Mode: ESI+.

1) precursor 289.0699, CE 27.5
major, > 50 % at m/z 153.0180 [C7H5O4+] 163.0388 [C9H7O3+] 289.0700 [precursor].
moderate, 15–50 % at m/z 135.0439 [C8H7O2+].
minor, ≤ 15 % at m/z 117.0336 [C8H5O+] 123.0440 [C7H7O2+] 127.0390 [C6H7O3+] 145.0284 [C9H5O2+] 171.0288 [C7H7O5+] 179.0339 [C9H7O4+].
Assignment: Likely Eriodictyol, O=C1CC(c2ccc(O)c(O)c2)Oc2cc(O)cc(O)c21 or a close isomer (C15H12O6, [M+H]+). Class: Linear 1,3-diarylpropanoids.
Chance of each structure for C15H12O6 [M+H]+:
  Eriodictyol, O=C1CC(c2ccc(O)c(O)c2)Oc2cc(O)cc(O)c21: 0.46
  2',3,4,4',6'-pentahydroxychalcone, O=C(C=Cc1ccc(O)c(O)c1)c1c(O)cc(O)cc1O: 0.22
  none of these: 0.32

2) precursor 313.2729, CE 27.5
major, > 50 % at m/z 313.2733 [precursor].
moderate, 15–50 % at m/z 57.0707 [C4H9+] 71.0862 [C5H11+] 85.1017 [C6H13+] 95.0859 [C7H11+].
minor, ≤ 15 % at m/z 57.0342 [C3H5O+] 67.0549 [C5H7+] 69.0706 [C5H9+] 81.0704 [C6H9+] 83.0860 [C6H11+].
Assignment: Likely the lipid MG 16:0 (C19H38O4, [M+H-H2O]+).

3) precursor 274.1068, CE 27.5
major, > 50 % at m/z 121.0648 [C8H9O+] 137.0232 [C7H5O3+].
moderate, 15–50 % at m/z 138.0912 [C8H12NO+] 274.1069 [precursor].
minor, ≤ 15 % at m/z 81.0340 91.0546 [C7H7+] 93.0703 [C7H9+] 95.0495 103.0545 [C8H7+].
Assignment: Tentatively 2,5-dihydroxy-N-[2-(4-hydroxyphenyl)ethyl]benzamide, O=C(NCCc1ccc(O)cc1)c1cc(O)ccc1O or a related isomer (C15H15NO4, [M+H]+).
Chance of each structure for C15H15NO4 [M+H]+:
  2,5-dihydroxy-N-[2-(4-hydroxyphenyl)ethyl]benzamide, O=C(NCCc1ccc(O)cc1)c1cc(O)ccc1O: 0.23
  3,4-dihydroxy-N-(4-hydroxyphenethyl)benzamide, O=C(NCCc1ccc(O)cc1)c1ccc(O)c(O)c1: 0.09
  2,3-dihydroxy-N-[2-(4-hydroxyphenyl)ethyl]benzamide, O=C(NCCc1ccc(O)cc1)c1cccc(O)c1O: 0.08
  none of these: 0.60

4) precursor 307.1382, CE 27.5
major, > 50 % at m/z 85.0289 [C4H5O2+] 103.0393 [C4H7O3+] 127.0389 [C6H7O3+].
moderate, 15–50 % at m/z 69.0342 [C4H5O+] 81.0340 [C5H5O+] 99.0444 [C5H7O2+] 121.1012 [C9H13+] 130.0650 145.0493 [C6H9O4+] 158.0599.
Assignment: Tentative composition C13H23O8+.

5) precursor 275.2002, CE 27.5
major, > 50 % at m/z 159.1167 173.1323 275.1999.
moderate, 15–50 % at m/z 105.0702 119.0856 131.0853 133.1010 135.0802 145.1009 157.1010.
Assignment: Small ions: 173.1323 C13H17+, 159.1167 C12H15+, 157.1010 C12H13+, 145.1009 C11H13+, 133.1010 C10H13+, 131.0853 C10H11+, 119.0856 C9H11+, 105.0702 C8H9+. No formula scored well. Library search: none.

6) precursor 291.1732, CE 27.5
major, > 50 % at m/z 125.0961 [C8H13O+] 291.1732 [precursor].
moderate, 15–50 % at m/z 55.0550 [C4H7+] 61.0114 [C2H5S+] 83.0861 [C6H11+] 86.0605 [C4H8NO+] 97.1015 [C7H13+] 196.1330 [C11H18NO2+ loss of C2H9NOS] 203.1098 [C10H19O2S+ loss of C3H8N2O].
minor, ≤ 15 % at m/z 55.0186 [C3H3O+].
Assignment: C13H27N2O3S+; most likely C13H26N2O3S as [M+H]+. No structure assigned.

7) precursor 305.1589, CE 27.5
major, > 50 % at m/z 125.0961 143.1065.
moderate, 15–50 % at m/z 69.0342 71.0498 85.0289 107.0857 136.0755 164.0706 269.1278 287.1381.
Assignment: Losses from the precursor: C6H10O5 to 143.1065, C6H12O6 to 125.0961. Ranked ion formulas (unconfirmed): C14H25O7+ 0.55. Top candidate: [M+H]+ of C14H24O7. If C14H25O7+: peaks explained: 143.1065 C8H15O2+, 125.0961 C8H13O+, 107.0857 C8H11+, 85.0289 C4H5O2+, 71.0498 C4H7O+, 69.0342 C4H5O+. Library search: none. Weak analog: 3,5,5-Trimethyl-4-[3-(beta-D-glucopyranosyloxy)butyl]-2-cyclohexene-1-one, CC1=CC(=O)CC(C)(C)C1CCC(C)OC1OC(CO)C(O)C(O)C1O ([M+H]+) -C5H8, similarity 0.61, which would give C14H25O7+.

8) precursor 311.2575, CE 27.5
major, > 50 % at m/z 311.2589 [precursor].
moderate, 15–50 % at m/z 55.0550 [C4H7+] 57.0343 [C3H5O+] 57.0707 [C4H9+] 69.0706 [C5H9+] 71.0862 [C5H11+] 83.0860 [C6H11+] 97.1015 [C7H13+].
minor, ≤ 15 % at m/z 81.0704 [C6H9+] 95.0858 [C7H11+].
Assignment: Tentatively the lipid MG 16:1 (C19H36O4, [M+H-H2O]+).

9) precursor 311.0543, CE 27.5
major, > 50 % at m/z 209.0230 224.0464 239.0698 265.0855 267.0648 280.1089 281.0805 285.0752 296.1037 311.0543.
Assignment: Tentative composition C17H11O6+.

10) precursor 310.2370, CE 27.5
major, > 50 % at m/z 310.2371 [precursor].
moderate, 15–50 % at m/z 142.0862 [C7H12NO2+] 264.2318 [C17H30NO+ loss of CH2O2].
minor, ≤ 15 % at m/z 57.0707 [C4H9+] 70.0658 [C4H8N+] 71.0863 [C5H11+] 81.0704 [C6H9+] 85.1018 [C6H13+] 95.0859 [C7H11+] 96.0812 [C6H10N+].
Assignment: C18H32NO3+; most likely C18H31NO3 as [M+H]+. No structure assigned.

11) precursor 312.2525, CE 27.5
major, > 50 % at m/z 266.2474 [C17H32NO+ loss of CH2O2] 312.2529 [precursor].
moderate, 15–50 % at m/z 57.0707 [C4H9+] 71.0862 [C5H11+] 81.0705 [C6H9+] 95.0860 [C7H11+].
minor, ≤ 15 % at m/z 85.1017 [C6H13+] 123.0805 [C8H11O+] 155.1427 [C10H19O+] 277.2157 [C18H29O2+ loss of H2O + NH3].
Assignment: C18H34NO3+; most likely C18H33NO3 as [M+H]+. No structure assigned. Class: Carboxylic acids and derivatives.

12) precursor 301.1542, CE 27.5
major, > 50 % at m/z 301.1537 [precursor].
moderate, 15–50 % at m/z 258.0519 286.0467.
minor, ≤ 15 % at m/z 70.0658 [C4H8N+] 107.0493 [C7H7O+] 121.0283 [C7H5O2+] 130.0650 [C9H8N+] 132.0806 [C9H10N+] 167.0339 212.1068 [C14H14NO+ loss of C3H7NO2].
Assignment: Tentative composition C17H21N2O3+.

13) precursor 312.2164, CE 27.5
major, > 50 % at m/z 312.2171 [precursor].
moderate, 15–50 % at m/z 158.0811 [C7H12NO3+] 187.0388 189.0545 200.0466 201.0544.
minor, ≤ 15 % at m/z 57.0707 [C4H9+] 87.0445 [C4H7O2+] 112.0760 [C6H10NO+] 140.0704 [C7H10NO2+].
Assignment: Tentative composition C17H30NO4+.

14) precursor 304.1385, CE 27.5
major, > 50 % at m/z 124.0757 [C7H10NO+].
moderate, 15–50 % at m/z 142.0861 [C7H12NO2+].
minor, ≤ 15 % at m/z 69.0341 79.0548 [C6H7+] 81.0579 81.0704 [C6H9+] 85.0289 [C4H5O2+] 86.0969 [C5H12N+] 96.0812 [C6H10N+] 185.0921.
Assignment: C13H22NO7+; most likely C13H21NO7 as [M+H]+. No structure assigned.

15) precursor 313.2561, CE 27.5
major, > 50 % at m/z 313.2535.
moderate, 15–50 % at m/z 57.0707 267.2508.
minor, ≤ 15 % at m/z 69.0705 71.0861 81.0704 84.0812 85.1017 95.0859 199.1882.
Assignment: Losses from the precursor: CH2O2 to 267.2508. Small ions: 95.0859 C7H11+, 85.1017 C6H13+, 84.0812 C5H10N+, 81.0704 C6H9+, 71.0861 C5H11+, 69.0705 C5H9+. Possible markers: 84.0812 (lysine or pipecolate immonium). No formula scored well. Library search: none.

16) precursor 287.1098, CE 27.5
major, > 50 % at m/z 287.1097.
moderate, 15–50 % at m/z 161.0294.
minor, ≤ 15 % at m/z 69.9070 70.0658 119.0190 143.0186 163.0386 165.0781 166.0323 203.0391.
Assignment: Small ions: 70.0658 C4H8N+. Possible markers: 70.0658 (proline immonium). No formula scored well. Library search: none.

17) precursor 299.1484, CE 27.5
major, > 50 % at m/z 133.1011 [C10H13+] 299.1486 [precursor].
moderate, 15–50 % at m/z 55.0550 [C4H7+] 81.0704 [C6H9+] 91.0546 [C7H7+] 99.0079 [C4H3O3+] 105.0701 [C8H9+] 161.0962 [C11H13O+] 179.1064 [C11H15O2+] 225.1120 [C12H17O4+ loss of C3H6O2].
Assignment: C15H23O6+; most likely C15H22O6 as [M+H]+. No structure assigned.

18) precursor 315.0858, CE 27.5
major, > 50 % at m/z 300.0622 [C16H12O6+•] 315.0855 [precursor].
moderate, 15–50 % at m/z 272.0674 [C15H12O5+•].
minor, ≤ 15 % at m/z 243.0650 257.0440 273.0708 301.0655.
Assignment: [M+H]+ of C17H14O6; best candidate, uncertain: Pilloin, COc1cc(O)c2c(=O)cc(-c3ccc(OC)c(O)c3)oc2c1. Class: Flavonoids.
Chance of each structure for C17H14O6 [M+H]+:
  Pilloin, COc1cc(O)c2c(=O)cc(-c3ccc(OC)c(O)c3)oc2c1: 0.70
  Velutin, COc1cc(O)c2c(=O)cc(-c3ccc(O)c(OC)c3)oc2c1: 0.08
  none of these: 0.22

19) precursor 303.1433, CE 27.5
major, > 50 % at m/z 165.0909 [C10H13O2+].
moderate, 15–50 % at m/z 83.0496 [C5H7O+] 85.0289 [C4H5O2+] 97.0288 [C5H5O2+] 141.0909 [C8H13O2+] 183.1014 [C10H15O3+] 207.1013 [C12H15O3+ loss of C2H8O4] 237.1120 [C13H17O4+ loss of CH6O3] 249.1120 [C14H17O4+ loss of 3 H2O] 303.1431 [precursor].
Assignment: [M+H]+ of C14H22O7; best candidate, uncertain: CC1(C)CC(=O)C(C2OC(CO)C(O)C(O)C2O)C(=O)C1.
Chance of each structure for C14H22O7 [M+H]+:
  CC1(C)CC(=O)C(C2OC(CO)C(O)C(O)C2O)C(=O)C1: 0.65
  CC1(C)CC(O)=C2C3OC(CO)C(O)C(O)C3OC2(O)C1: 0.19
  none of these: 0.16

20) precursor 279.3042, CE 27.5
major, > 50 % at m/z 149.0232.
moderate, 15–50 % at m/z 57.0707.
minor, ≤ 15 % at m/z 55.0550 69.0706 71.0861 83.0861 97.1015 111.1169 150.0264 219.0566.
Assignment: Small ions: 83.0861 C6H11+, 71.0861 C5H11+. No formula scored well. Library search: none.

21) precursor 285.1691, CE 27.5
major, > 50 % at m/z 57.0343 [C3H5O+] 81.0340 [C5H5O+] 85.0289 [C4H5O2+] 193.1220 [C12H17O2+ loss of C3H8O3] 211.1324 [C12H19O3+ loss of C3H6O2] 285.1687 [precursor].
moderate, 15–50 % at m/z 67.0549 [C5H7+] 81.0704 [C6H9+] 91.0546 [C7H7+] 105.0701 [C8H9+].
Assignment: C15H25O5+; most likely C15H24O5 as [M+H]+. No structure assigned. Class: Fatty Acyls.
Chance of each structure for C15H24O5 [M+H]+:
  O=C(CCCCCCCc1ccco1)OCC(O)CO (in silico): 0.11
  CCC=CCC1C(=O)CCC1CC(=O)OCC(O)CO: 0.10
  none of these: 0.79

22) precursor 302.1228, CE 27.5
major, > 50 % at m/z 85.0289 [C4H5O2+] 137.0232 [C7H5O3+] 153.0179 [C7H5O4+] 182.0809 [C9H12NO3+] 229.0491.
moderate, 15–50 % at m/z 97.0287 [C5H5O2+] 140.0703 [C7H10NO2+] 201.0543 [C12H9O3+] 206.0809 [C11H12NO3+ loss of C2H8O4] 257.0440.
Assignment: C13H20NO7+; most likely C13H19NO7 as [M+H]+. No structure assigned.
Chance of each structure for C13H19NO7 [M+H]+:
  CCC1=C(C)C(=O)N(C2OC(CO)C(O)C(O)C2O)C1=O: 0.16
  none of these: 0.84

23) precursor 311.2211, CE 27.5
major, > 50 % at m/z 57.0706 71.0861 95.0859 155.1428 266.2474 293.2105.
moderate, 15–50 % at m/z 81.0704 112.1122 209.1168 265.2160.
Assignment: Losses from the precursor: H2O to 293.2105, CH2O2 to 265.2160. Small ions: 112.1122 C7H14N+, 95.0859 C7H11+, 81.0704 C6H9+, 71.0861 C5H11+. No formula scored well. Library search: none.

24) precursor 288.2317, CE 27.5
major, > 50 % at m/z 288.2317 [precursor].
minor, ≤ 15 % at m/z 57.0706 [C4H9+] 71.0862 [C5H11+] 85.1016 [C6H13+] 118.0653 [C8H8N+] 134.0961 [C9H12N+] 157.0885 [C11H11N+•] 160.0757 [C10H10NO+] 172.1119 [C12H14N+] 270.2205.
Assignment: The ion is C19H30NO+.

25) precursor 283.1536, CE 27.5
major, > 50 % at m/z 93.0703 [C7H9+] 163.1116 [C11H15O+] 283.1535 [precursor].
moderate, 15–50 % at m/z 55.0550 [C4H7+] 57.0343 [C3H5O+] 79.0548 [C6H7+] 81.0704 [C6H9+] 83.0133 [C4H3O2+] 83.0860 [C6H11+] 145.1010 [C11H13+].
Assignment: C15H23O5+; most likely C15H22O5 as [M+H]+. No structure assigned.

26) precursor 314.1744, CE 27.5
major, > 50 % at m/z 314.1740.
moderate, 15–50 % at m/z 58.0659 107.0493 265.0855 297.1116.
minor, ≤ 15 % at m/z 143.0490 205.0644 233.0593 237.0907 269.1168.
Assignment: Losses from the precursor: C2H7N to 269.1168. Small ions: 107.0493 C7H7O+. No formula scored well. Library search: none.

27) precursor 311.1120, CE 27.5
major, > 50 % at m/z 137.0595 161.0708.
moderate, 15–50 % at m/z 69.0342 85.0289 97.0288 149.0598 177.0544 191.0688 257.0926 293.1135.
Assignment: Losses from the precursor: C6H10O5 to 149.0598. Small ions: 97.0288 C5H5O2+, 85.0289 C4H5O2+, 69.0342 C4H5O+. No formula scored well. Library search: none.

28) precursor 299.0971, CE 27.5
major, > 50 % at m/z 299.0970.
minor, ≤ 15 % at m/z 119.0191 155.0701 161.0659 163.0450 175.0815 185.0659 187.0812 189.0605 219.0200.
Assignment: No formula scored well. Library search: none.

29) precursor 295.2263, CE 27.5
major, > 50 % at m/z 67.0549 [C5H7+] 71.0862 [C5H11+] 79.0548 [C6H7+] 81.0704 [C6H9+] 93.0703 [C7H9+] 95.0859 [C7H11+] 107.0858 [C8H11+] 135.1168 [C10H15+] 179.1429 [C12H19O+] 277.2160 [C18H29O2+ loss of H2O].
Assignment: Tentatively the lipid FA 18:3;O (C18H30O3, [M+H]+).

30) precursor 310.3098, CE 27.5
major, > 50 % at m/z 310.3098 [precursor].
minor, ≤ 15 % at m/z 57.0706 [C4H9+] 71.0862 [C5H11+] 95.0860 [C7H11+] 100.1124 [C6H14N+] 112.1122 [C7H14N+] 156.1746 [C10H22N+] 198.1850 [C12H24NO+] 238.2523 [C16H32N+ loss of C4H8O] 254.2473 [C16H32NO+ loss of C4H8].
Assignment: C20H40NO+; most likely C20H39NO as [M+H]+. No structure assigned.

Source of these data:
Species named by the depositors: Houttuynia cordata
Instrument: Q Exactive
Project: Reference metabolome of Houttuynia cordata, several tissues, redundant spectra removed
